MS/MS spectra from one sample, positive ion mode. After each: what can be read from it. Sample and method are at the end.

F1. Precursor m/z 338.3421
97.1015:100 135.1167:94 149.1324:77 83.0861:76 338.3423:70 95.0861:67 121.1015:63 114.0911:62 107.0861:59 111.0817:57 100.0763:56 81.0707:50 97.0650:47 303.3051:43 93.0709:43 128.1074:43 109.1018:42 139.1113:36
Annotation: C22H44NO+; most likely C22H43NO as [M+H]+. No structure assigned. Class: Fatty Acyls. It comes off at 9.8 min.
Annotated peaks: 81.0707 C6H9+; 83.0861 C6H11+; 93.0709 C7H9+; 95.0861 C7H11+; 97.0650 C6H9O+; 97.1015 C7H13+; 100.0763 C5H10NO+; 107.0861 C8H11+; 109.1018 C8H13+; 114.0911 C6H12NO+; 121.1015 C9H13+; 128.1074 C7H14NO+; 135.1167 C10H15+; 139.1113 C9H15O+ (loss of C13H29N); 149.1324 C11H17+ (loss of C11H27NO); 303.3051 C22H39+ (loss of H2O + NH3); 338.3423 C22H44NO+ precursor

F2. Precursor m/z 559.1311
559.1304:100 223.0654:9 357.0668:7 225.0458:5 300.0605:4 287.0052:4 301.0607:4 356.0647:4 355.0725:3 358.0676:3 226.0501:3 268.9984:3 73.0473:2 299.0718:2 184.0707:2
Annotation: Likely siloxane background ion. This scan alone may not settle the call. It comes off at 9.0 min.

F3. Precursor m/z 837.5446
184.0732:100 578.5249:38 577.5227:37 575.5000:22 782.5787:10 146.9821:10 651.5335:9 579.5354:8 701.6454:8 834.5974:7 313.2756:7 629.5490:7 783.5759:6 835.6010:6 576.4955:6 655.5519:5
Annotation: Likely the lipid PS 40:6 (C46H78NO10P, [M+H]+). The selected precursor is its M+1 isotope peak. It comes off at 9.5 min.

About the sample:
Source given for the study: food metagenome
Acquired on: maXis
Material: food and beverage
Extract: ethanol
Method: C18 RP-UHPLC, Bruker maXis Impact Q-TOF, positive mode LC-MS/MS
Study: Global Foodomics dataset 3500
